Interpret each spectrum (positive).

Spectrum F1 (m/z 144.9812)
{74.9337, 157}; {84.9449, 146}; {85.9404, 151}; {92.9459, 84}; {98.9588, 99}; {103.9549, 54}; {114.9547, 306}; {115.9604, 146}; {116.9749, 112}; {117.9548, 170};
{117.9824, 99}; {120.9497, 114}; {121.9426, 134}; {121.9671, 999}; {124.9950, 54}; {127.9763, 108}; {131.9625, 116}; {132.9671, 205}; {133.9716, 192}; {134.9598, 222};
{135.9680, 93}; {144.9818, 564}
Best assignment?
Best ion formula, uncertain: C5H2N2NaS+. A better scan would help confirm this. Some main peaks are unassigned, so the spectrum may be mixed. Retention 9.9 min.

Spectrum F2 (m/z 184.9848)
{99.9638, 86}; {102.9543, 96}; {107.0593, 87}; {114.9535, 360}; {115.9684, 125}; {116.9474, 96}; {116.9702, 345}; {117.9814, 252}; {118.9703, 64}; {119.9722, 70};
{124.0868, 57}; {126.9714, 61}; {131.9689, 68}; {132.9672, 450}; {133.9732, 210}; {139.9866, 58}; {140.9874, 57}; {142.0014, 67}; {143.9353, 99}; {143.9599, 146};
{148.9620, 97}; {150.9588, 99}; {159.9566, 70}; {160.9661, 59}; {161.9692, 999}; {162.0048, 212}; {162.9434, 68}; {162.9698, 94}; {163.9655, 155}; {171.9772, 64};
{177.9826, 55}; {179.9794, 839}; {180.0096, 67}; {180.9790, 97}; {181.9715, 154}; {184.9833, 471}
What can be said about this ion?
Likely inorganic or metal-containing ion. Confidence 0.80. Retention 10.0 min.

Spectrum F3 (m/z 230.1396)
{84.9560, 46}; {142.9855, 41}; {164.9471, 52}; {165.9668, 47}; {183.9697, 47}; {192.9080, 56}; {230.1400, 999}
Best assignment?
Best ion formula, uncertain: C12H16N5+. Another ion of the same compound would help confirm this. Retention 10.0 min.

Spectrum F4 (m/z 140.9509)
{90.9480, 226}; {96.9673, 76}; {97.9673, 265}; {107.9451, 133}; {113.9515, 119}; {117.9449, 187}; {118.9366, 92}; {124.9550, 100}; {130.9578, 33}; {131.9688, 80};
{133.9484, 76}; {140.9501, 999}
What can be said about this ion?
Likely inorganic or metal-containing ion. A better scan would help confirm this. Confidence 0.76. Retention 10.0 min.

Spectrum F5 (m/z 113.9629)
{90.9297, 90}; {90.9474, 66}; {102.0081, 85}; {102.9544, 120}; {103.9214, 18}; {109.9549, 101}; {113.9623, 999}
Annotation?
Reads as iron adduct ion (FeC2H4NO+). A better scan would help confirm this. Confidence 0.94. Retention 10.0 min.

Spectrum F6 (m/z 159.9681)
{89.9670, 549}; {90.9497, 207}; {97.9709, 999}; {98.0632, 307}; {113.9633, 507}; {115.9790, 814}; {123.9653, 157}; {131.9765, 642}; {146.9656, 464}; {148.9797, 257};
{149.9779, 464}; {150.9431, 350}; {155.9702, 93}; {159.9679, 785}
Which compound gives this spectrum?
Mass differences fit CO2 to 115.9790, CH2O2 to 113.9633. No formula scored well. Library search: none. Retention 10.0 min.

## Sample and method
Species: Staphylococcus aureus
Acquired on: maXis
Run details: material: bacterial isolate extract; clinical group: atopic dermatitis; extract: ethyl acetate/methanol 50/50, SPE Oasis HLB
Data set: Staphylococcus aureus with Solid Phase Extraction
Tags: metabolomics, LC-MS
